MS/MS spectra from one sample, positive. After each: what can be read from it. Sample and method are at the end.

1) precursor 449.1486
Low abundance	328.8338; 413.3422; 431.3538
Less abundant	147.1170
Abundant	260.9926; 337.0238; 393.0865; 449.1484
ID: Losses from the precursor: C4H8 to 393.0865. By mass alone: 147.1170 C11H15+. Candidate ion formulas, none certain: C20H25N4O6S+ 0.40; C19H31O8P2+ 0.32; C24H27NaO5P+ 0.11. Retention time: 5.1 min.

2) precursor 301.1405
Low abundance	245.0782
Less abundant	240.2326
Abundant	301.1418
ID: Composition C16H22NaO4+; not identified further. This ion alone may not settle the call. Retention time: 6.6 min.

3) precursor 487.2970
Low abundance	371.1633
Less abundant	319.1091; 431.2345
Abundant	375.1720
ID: [M+H]+ of C29H43O4P; best candidate, uncertain: CC(C)(C)c1cc2c(c(C(C)(C)C)c1)OP(=O)(O)Oc1c(cc(C(C)(C)C)cc1C(C)(C)C)C2. Class: Organic phosphoric acids and derivatives. Retention time: 5.0 min.
Annotated peaks: 431.2345 C25H36O4P+ loss of C4H8; 375.1720 C21H28O4P+ loss of C8H16; 319.1091 C17H20O4P+ loss of C12H24
Ranked candidates for C29H43O4P [M+H]+: CC(C)(C)c1cc2c(c(C(C)(C)C)c1)OP(=O)(O)Oc1c(cc(C(C)(C)C)cc1C(C)(C)C)C2: 52%; other: 48%

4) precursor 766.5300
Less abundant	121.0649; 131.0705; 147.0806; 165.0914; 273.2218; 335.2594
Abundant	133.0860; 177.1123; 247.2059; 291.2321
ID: Tentatively CCCCCCCCCc1ccc(OCCOCCOCCOCCOCCOCCOCCOCCOCCOCCOCCOCCO)cc1 or a related isomer (C39H72O13, [M+NH4]+). Class: Phenol ethers. Retention time: 6.4 min.
Annotated peaks: 335.2594 C21H35O3+; 291.2321 C19H31O2+; 273.2218 C19H29O+; 247.2059 C17H27O+; 177.1123 C8H17O4+; 165.0914 C10H13O2+; 147.0806 C10H11O+; 133.0860 C6H13O3+; 131.0705 C6H11O3+; 121.0649 C8H9O+
Ranked candidates for C39H72O13 [M+NH4]+: CCCCCCCCCc1ccc(OCCOCCOCCOCCOCCOCCOCCOCCOCCOCCOCCOCCO)cc1: 36%; CCC(C)CCC(CC)c1ccc(OCCOCCOCCOCCOCCOCCOCCOCCOCCOCCOCCOCCO)cc1: 4%; CCCCCCC(C)(C)c1ccc(OCCOCCOCCOCCOCCOCCOCCOCCOCCOCCOCCOCCO)cc1: 3%; other: 57%

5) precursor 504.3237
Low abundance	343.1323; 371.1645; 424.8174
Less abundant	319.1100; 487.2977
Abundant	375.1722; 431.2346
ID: Ion formula probably C29H47NO4P+. Retention time: 5.0 min.
Annotated peaks: 487.2977 C29H44O4P+ loss of NH3; 431.2346 C25H36O4P+ loss of C4H11N; 375.1722 C21H28O4P+ loss of C8H19N; 319.1100 C17H20O4P+ loss of C12H27N
Ranked candidates for C29H43O4P [M+NH4]+: CC(C)(C)c1cc2c(c(C(C)(C)C)c1)OP(=O)(O)Oc1c(cc(C(C)(C)C)cc1C(C)(C)C)C2: 47%; other: 53%

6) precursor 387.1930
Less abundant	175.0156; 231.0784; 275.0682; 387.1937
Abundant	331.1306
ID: Ion formula probably C22H23N6O+. Possibly formed in the source. Retention time: 4.6 min.
Annotated peaks: 387.1937 precursor; 331.1306 C18H15N6O+ loss of C4H8

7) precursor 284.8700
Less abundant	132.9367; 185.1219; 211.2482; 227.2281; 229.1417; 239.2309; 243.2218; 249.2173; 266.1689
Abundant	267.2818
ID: Reads as inorganic or metal-containing ion. This scan alone may not settle the call. Retention time: 5.6 min.

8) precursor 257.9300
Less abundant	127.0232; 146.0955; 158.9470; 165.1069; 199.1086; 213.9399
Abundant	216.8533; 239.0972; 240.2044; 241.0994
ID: Losses from the precursor: CO2 to 213.9399. Retention time: 4.8 min.

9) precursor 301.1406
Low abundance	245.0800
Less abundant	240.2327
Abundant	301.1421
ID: Composition C16H22NaO4+; not identified further. This ion alone may not settle the call. Retention time: 6.2 min.

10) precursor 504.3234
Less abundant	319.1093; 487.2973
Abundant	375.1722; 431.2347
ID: Ion formula probably C29H47NO4P+. Retention time: 5.5 min.
Annotated peaks: 487.2973 C29H44O4P+ loss of NH3; 431.2347 C25H36O4P+ loss of C4H11N; 375.1722 C21H28O4P+ loss of C8H19N; 319.1093 C17H20O4P+ loss of C12H27N
Ranked candidates for C29H43O4P [M+NH4]+: CC(C)(C)c1cc2c(c(C(C)(C)C)c1)OP(=O)(O)Oc1c(cc(C(C)(C)C)cc1C(C)(C)C)C2: 47%; other: 53%

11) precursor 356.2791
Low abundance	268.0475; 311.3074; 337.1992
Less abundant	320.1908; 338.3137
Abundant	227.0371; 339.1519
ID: Composition C20H38NO4+; not identified further. This scan alone may not settle the call. Much of the strong signal is not assigned to this ion. Retention time: 6.5 min.

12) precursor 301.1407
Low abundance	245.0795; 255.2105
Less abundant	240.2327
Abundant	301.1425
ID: Ion formula probably C16H22NaO4+. Retention time: 5.4 min.

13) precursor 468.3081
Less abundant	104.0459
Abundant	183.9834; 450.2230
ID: Ion formula probably C22H47NO7P+. This scan alone may not settle the call. Much of the strong signal is not assigned to this ion. Retention time: 6.2 min.

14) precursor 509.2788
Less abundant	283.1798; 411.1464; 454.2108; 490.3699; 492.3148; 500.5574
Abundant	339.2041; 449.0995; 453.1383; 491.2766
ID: Ion formula probably C29H43NaO4P+. This ion alone may not settle the call. Much of the strong signal is not assigned to this ion. Retention time: 5.5 min.

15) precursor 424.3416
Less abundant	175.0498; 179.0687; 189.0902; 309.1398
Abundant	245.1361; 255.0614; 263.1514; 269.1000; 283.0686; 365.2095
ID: Ion formula probably C25H46NO4+. Much of the strong signal is not assigned to this ion. Retention time: 6.6 min.

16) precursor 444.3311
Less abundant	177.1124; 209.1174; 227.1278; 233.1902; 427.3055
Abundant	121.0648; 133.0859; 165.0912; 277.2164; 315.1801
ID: [M+NH4]+ of C24H42O6, probably CC(C)(C)CC(C)(C)c1ccc(OCCOCCOCCOCCOCCO)cc1. Class: Benzene and substituted derivatives. Retention time: 6.2 min.
Annotated peaks: 427.3055 C24H43O6+ loss of NH3; 315.1801 C16H27O6+ from *c1ccc(OCCOCCOCCOCCOCCO)cc1; 233.1902 C16H25O+ from *CCOc1ccc(C(C)(C)CC(C)(C)C)cc1; 227.1278 C12H19O4+; 209.1174 C12H17O3+; 165.0912 C10H13O2+; 121.0648 C8H9O+
Ranked candidates for C24H42O6 [M+NH4]+: CC(C)(C)CC(C)(C)c1ccc(OCCOCCOCCOCCOCCO)cc1: 71%; CCCCCC(C)(C)c1ccc(OCCOCCOCCOCCOCCO)cc1: 4%; other: 25%

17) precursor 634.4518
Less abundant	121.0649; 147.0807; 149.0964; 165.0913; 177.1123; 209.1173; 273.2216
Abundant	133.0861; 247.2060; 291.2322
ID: [M+NH4]+ of C33H60O10; best candidate, uncertain: Nonoxynol-9, CCCCCCCCCc1ccc(OCCOCCOCCOCCOCCOCCOCCOCCOCCO)cc1. Class: Phenol ethers. Retention time: 6.6 min.
Annotated peaks: 291.2322 C19H31O2+; 273.2216 C19H29O+; 247.2060 C17H27O+; 209.1173 C12H17O3+; 177.1123 C8H17O4+; 165.0913 C10H13O2+; 149.0964 C10H13O+; 147.0807 C10H11O+; 133.0861 C6H13O3+; 121.0649 C8H9O+
Ranked candidates for C33H60O10 [M+NH4]+: Nonoxynol-9, CCCCCCCCCc1ccc(OCCOCCOCCOCCOCCOCCOCCOCCOCCO)cc1: 52%; CCC(C)CCC(CC)c1ccc(OCCOCCOCCOCCOCCOCCOCCOCCOCCO)cc1: 7%; CCC(C)CC(C)(CC)c1ccc(OCCOCCOCCOCCOCCOCCOCCOCCOCCO)cc1: 6%; CCCCCCC(C)(C)c1ccc(OCCOCCOCCOCCOCCOCCOCCOCCOCCO)cc1: 5%; other: 30%

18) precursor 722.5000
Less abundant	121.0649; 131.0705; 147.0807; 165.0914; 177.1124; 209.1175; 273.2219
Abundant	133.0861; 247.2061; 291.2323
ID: Tentatively CCCCCCCCCc1ccc(OCCOCCOCCOCCOCCOCCOCCOCCOCCOCCOCCO)cc1 or a related isomer (C37H68O12, [M+NH4]+). Class: Phenol ethers. Retention time: 6.4 min.
Annotated peaks: 291.2323 C19H31O2+; 273.2219 C19H29O+; 247.2061 C17H27O+; 209.1175 C12H17O3+; 177.1124 C8H17O4+; 165.0914 C10H13O2+; 147.0807 C10H11O+; 133.0861 C6H13O3+; 131.0705 C6H11O3+; 121.0649 C8H9O+
Ranked candidates for C37H68O12 [M+NH4]+: CCCCCCCCCc1ccc(OCCOCCOCCOCCOCCOCCOCCOCCOCCOCCOCCO)cc1: 39%; CCCCCCC(C)(C)c1ccc(OCCOCCOCCOCCOCCOCCOCCOCCOCCOCCOCCO)cc1: 5%; CCC(C)CCC(CC)c1ccc(OCCOCCOCCOCCOCCOCCOCCOCCOCCOCCOCCO)cc1: 5%; CCCCCC(C)(CC)c1ccc(OCCOCCOCCOCCOCCOCCOCCOCCOCCOCCOCCO)cc1: 4%; other: 47%

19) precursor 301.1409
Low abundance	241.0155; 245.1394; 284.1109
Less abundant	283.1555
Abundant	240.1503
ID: Composition C16H22NaO4+; not identified further. This ion alone may not settle the call. Retention time: 5.0 min.

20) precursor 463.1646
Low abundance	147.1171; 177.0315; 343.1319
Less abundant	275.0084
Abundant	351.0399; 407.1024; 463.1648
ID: Losses from the precursor: C4H8 to 407.1024. Candidate ion formulas, none certain: C21H27N4O6S+ 0.18. Retention time: 4.4 min.

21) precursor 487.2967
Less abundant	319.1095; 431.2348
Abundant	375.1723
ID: [M+H]+ of C29H43O4P; best candidate, uncertain: CC(C)(C)c1cc2c(c(C(C)(C)C)c1)OP(=O)(O)Oc1c(cc(C(C)(C)C)cc1C(C)(C)C)C2. Class: Organic phosphoric acids and derivatives. Retention time: 6.0 min.
Annotated peaks: 431.2348 C25H36O4P+ loss of C4H8; 375.1723 C21H28O4P+ loss of C8H16; 319.1095 C17H20O4P+ loss of C12H24
Ranked candidates for C29H43O4P [M+H]+: CC(C)(C)c1cc2c(c(C(C)(C)C)c1)OP(=O)(O)Oc1c(cc(C(C)(C)C)cc1C(C)(C)C)C2: 54%; CC(C)(C)c1ccc2c(C(C)(C)C)c1Cc1c(C(C)(C)C)ccc(c1C(C)(C)C)OP(=O)(O)O2: 4%; COP1(=O)Oc2c(cc(C(C)(C)C)cc2C(C)(C)C)-c2cc(C(C)(C)C)cc(C(C)(C)C)c2O1: 4%; CC(C)(C)c1cc2c(c(C(C)(C)C)c1)Cc1c(cc(C(C)(C)C)cc1C(C)(C)C)OP(=O)(O)O2: 4%; other: 34%

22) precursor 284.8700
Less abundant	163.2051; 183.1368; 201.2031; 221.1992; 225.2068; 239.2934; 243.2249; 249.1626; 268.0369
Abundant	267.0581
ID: Reads as inorganic or metal-containing ion. This scan alone may not settle the call. Retention time: 4.4 min.

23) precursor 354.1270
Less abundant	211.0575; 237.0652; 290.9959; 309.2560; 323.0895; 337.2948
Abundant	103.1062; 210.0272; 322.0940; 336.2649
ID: Unassigned. Retention time: 4.9 min.

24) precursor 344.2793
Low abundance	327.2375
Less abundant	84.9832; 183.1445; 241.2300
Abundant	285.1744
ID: Ion formula probably C19H38NO4+. Much of the strong signal is not assigned to this ion. Retention time: 4.5 min.

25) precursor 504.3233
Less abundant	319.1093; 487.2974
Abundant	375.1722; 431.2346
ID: Ion formula probably C29H47NO4P+. Retention time: 5.9 min.
Annotated peaks: 487.2974 C29H44O4P+ loss of NH3; 431.2346 C25H36O4P+ loss of C4H11N; 375.1722 C21H28O4P+ loss of C8H19N; 319.1093 C17H20O4P+ loss of C12H27N
Ranked candidates for C29H43O4P [M+NH4]+: CC(C)(C)c1cc2c(c(C(C)(C)C)c1)OP(=O)(O)Oc1c(cc(C(C)(C)C)cc1C(C)(C)C)C2: 47%; other: 53%

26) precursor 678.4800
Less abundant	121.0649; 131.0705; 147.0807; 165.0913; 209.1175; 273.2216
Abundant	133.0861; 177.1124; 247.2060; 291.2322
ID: Tentatively CCCCCCCCCc1ccc(OCCOCCOCCOCCOCCOCCOCCOCCOCCOCCO)cc1 or a related isomer (C35H64O11, [M+NH4]+). Class: Phenol ethers. Retention time: 6.5 min.
Annotated peaks: 291.2322 C19H31O2+; 273.2216 C19H29O+; 247.2060 C17H27O+; 209.1175 C12H17O3+; 177.1124 C8H17O4+; 165.0913 C10H13O2+; 147.0807 C10H11O+; 133.0861 C6H13O3+; 131.0705 C6H11O3+; 121.0649 C8H9O+
Ranked candidates for C35H64O11 [M+NH4]+: CCCCCCCCCc1ccc(OCCOCCOCCOCCOCCOCCOCCOCCOCCOCCO)cc1: 34%; CC(C)CC(C)CC(C)c1ccc(OCCOCCOCCOCCOCCOCCOCCOCCOCCOCCO)cc1: 6%; CCC(C)CCC(CC)c1ccc(OCCOCCOCCOCCOCCOCCOCCOCCOCCOCCO)cc1: 6%; CCCCCCC(C)(C)c1ccc(OCCOCCOCCOCCOCCOCCOCCOCCOCCOCCO)cc1: 4%; CC(C)CCCCCCc1ccc(OCCOCCOCCOCCOCCOCCOCCOCCOCCOCCO)cc1: 3%; other: 47%

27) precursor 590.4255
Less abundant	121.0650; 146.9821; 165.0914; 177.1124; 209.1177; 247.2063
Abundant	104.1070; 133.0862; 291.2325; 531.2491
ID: Composition C31H60NO9+; not identified further. Class: Phenol ethers. Retention time: 6.6 min.
Annotated peaks: 291.2325 C19H31O2+; 247.2063 C17H27O+; 209.1177 C12H17O3+; 165.0914 C10H13O2+; 121.0650 C8H9O+

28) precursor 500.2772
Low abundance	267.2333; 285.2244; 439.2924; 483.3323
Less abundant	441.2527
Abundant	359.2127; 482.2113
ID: Composition C25H43NO7P+; not identified further. This scan alone may not settle the call. Much of the strong signal is not assigned to this ion. Retention time: 6.2 min.

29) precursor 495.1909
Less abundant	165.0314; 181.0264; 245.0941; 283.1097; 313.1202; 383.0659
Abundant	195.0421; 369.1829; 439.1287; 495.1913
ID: Losses from the precursor: C4H8 to 439.1287. Candidate ion formulas, none certain: C21H37O9P2+ 0.71. If right, neutral C21H36O9P2, [M+H]+. Under C21H37O9P2+: assigned ions: 439.1287 C17H29O9P2+, 383.0659 C13H21O9P2+, 369.1829 C19H30O5P+, 313.1202 C15H22O5P+, 283.1097 C14H20O4P+, 245.0941 C11H18O4P+, 195.0421 C6H12O5P+, 181.0264 C5H10O5P+, 165.0314 C5H10O4P+. Retention time: 4.5 min.

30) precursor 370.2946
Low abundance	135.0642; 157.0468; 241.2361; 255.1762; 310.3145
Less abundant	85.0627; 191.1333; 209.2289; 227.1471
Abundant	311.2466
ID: Ion formula probably C21H40NO4+. Retention time: 5.1 min.

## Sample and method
MS platform: LTQ Velos ETD
Run type: pooled QC
Method: LC-MS/MS lipidomics positive mode
Study: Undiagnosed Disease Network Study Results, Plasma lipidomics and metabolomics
